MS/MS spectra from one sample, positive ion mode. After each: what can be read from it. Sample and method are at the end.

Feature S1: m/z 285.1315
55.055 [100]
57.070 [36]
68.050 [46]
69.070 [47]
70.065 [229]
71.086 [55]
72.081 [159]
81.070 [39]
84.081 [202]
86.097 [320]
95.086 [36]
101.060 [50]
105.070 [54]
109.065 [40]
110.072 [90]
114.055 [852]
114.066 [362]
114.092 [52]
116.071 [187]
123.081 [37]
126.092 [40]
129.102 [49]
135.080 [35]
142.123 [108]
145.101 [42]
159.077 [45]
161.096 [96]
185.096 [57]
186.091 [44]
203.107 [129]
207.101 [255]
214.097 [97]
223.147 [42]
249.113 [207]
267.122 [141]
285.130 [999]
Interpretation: Mass differences fit H2O to 267.122. By mass alone: 116.071 C5H10NO2+, 114.092 C6H12NO+, 114.055 C5H8NO2+, 105.070 C8H9+, 86.097 C5H12N+, 84.081 C5H10N+, 72.081 C4H10N+, 71.086 C5H11+, 70.065 C4H8N+, 69.070 C5H9+, 68.050 C4H6N+, 55.055 C4H7+. No confident formula. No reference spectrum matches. It comes off at 1.8 min.

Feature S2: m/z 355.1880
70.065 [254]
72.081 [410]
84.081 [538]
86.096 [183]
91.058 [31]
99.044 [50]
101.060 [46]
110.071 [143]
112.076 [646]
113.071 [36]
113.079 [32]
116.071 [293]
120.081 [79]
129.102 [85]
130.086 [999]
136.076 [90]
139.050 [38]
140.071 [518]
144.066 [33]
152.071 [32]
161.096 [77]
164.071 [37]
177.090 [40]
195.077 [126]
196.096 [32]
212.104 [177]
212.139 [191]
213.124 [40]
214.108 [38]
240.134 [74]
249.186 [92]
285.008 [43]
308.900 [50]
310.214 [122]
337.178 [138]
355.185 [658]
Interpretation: Mass differences fit H2O to 337.178. By mass alone: 136.076 C8H10NO+, 120.081 C8H10N+, 116.071 C5H10NO2+, 86.096 C5H12N+, 84.081 C5H10N+, 72.081 C4H10N+, 70.065 C4H8N+. Formula candidates: C17H27N2O6+ 0.16. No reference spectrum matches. It comes off at 1.8 min.

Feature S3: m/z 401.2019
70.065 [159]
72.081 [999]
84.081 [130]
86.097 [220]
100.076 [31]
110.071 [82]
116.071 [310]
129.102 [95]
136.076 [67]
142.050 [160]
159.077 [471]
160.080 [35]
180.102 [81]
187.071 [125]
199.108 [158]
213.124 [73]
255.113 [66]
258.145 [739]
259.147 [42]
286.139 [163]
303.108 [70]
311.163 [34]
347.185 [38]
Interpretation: By mass alone: 142.050 C6H8NO3+, 116.071 C5H10NO2+, 86.097 C5H12N+, 84.081 C5H10N+, 72.081 C4H10N+, 70.065 C4H8N+. No confident formula. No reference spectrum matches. It comes off at 1.8 min.

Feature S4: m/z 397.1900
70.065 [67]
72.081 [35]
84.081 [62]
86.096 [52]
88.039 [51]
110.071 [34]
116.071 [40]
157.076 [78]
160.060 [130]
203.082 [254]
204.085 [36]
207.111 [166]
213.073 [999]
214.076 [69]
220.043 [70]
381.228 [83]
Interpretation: By mass alone: 88.039 C3H6NO2+, 86.096 C5H12N+, 84.081 C5H10N+, 70.065 C4H8N+. No confident formula. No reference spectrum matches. It comes off at 1.6 min.

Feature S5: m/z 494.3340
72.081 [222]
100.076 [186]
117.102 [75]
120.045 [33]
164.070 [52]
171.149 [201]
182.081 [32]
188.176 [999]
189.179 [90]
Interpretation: By mass alone: 117.102 C5H13N2O+, 72.081 C4H10N+. No confident formula. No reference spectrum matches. It comes off at 1.8 min.

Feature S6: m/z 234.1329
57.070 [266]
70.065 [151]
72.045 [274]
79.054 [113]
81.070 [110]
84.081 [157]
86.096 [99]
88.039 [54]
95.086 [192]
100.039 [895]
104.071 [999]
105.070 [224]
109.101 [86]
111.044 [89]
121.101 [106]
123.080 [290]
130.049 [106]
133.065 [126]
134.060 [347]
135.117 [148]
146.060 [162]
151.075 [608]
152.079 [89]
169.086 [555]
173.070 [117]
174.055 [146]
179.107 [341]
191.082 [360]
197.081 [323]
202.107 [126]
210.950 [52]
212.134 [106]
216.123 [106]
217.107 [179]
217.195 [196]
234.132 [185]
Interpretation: Likely formula C10H19NO5 ([M+H]+, ion C10H20NO5+). It comes off at 1.6 min.
Annotated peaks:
57.070: C4H9+
70.065: C4H8N+
72.045: C3H6NO+
79.054: C6H7+
81.070: C6H9+
84.081: C5H10N+
86.096: C5H12N+
88.039: C3H6NO2+
95.086: C7H11+
100.039: C4H6NO2+
104.071: C4H10NO2+
105.070: C8H9+
109.101: C8H13+
111.044: C6H7O2+
121.101: C9H13+
123.080: C8H11O+
130.049: C5H8NO3+
133.065: C9H9O+
134.060: C8H8NO+
146.060: C9H8NO+ (CH12O4 lost)
151.075: C9H11O2+ (CH9NO3 lost)
169.086: C9H13O3+ (CH7NO2 lost)
202.107: C9H16NO4+ (CH4O lost)
216.123: C10H18NO4+ (H2O lost)
217.107: C10H17O5+ (NH3 lost)
234.132: C10H20NO5+ precursor

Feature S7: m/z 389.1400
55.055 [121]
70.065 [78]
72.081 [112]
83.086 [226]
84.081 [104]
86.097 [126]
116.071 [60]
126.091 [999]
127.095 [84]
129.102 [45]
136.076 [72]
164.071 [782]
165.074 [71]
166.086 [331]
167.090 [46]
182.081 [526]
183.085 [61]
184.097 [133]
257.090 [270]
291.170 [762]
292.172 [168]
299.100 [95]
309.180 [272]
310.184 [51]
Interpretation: By mass alone: 116.071 C5H10NO2+, 86.097 C5H12N+, 84.081 C5H10N+, 83.086 C6H11+, 72.081 C4H10N+, 70.065 C4H8N+, 55.055 C4H7+. No confident formula. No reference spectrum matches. It comes off at 1.7 min.

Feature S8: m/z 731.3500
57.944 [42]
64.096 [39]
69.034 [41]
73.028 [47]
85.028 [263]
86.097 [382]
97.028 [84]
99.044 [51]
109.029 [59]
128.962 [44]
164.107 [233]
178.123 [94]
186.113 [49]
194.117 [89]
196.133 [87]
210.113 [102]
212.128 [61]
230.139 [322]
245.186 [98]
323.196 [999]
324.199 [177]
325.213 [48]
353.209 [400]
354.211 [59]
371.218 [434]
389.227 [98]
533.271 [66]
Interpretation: By mass alone: 86.097 C5H12N+, 85.028 C4H5O2+. No confident formula. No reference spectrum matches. It comes off at 1.7 min.

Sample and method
Organism: Rattus norvegicus
Instrument: Q Exactive
Preparation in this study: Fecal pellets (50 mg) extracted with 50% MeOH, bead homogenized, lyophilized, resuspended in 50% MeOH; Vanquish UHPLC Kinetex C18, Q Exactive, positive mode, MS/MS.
Material: feces
Data set: ONR RatStudy
MassIVE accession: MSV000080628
